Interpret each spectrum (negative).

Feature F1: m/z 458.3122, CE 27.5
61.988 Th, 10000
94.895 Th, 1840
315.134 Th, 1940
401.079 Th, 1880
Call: Best ion formula, uncertain: C24H44NO7-. (p = 0.62).

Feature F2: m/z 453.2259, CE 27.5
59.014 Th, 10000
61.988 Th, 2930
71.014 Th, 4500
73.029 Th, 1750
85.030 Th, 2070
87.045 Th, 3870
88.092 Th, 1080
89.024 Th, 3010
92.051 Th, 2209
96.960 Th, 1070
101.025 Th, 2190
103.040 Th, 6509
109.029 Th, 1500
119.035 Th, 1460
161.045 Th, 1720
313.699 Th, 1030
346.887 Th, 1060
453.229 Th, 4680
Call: By mass alone: 109.029 C6H5O2-, 103.040 C4H7O3-, 101.025 C4H5O3-, 92.051 C6H6N-, 89.024 C3H5O3-, 87.045 C4H7O2-, 85.030 C4H5O2-, 73.029 C3H5O2-, 71.014 C3H3O2-, 59.014 C2H3O2-. Possible markers: 89.024 (lactate). Tentative formulas, best first: C22H33N2O8- (score 0.11, explains 85%).

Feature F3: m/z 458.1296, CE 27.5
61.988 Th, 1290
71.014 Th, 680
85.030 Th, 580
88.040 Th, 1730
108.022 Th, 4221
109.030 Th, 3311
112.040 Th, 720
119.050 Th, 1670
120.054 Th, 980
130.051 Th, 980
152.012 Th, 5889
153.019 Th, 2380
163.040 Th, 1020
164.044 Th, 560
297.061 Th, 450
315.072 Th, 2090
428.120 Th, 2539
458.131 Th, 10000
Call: Likely metal adduct ion. (p = 0.53).

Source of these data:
Study organism: Saraca dives
MS platform: Q Exactive
Title: Reference metabolome of Saraca dives, several tissues, redundant spectra removed
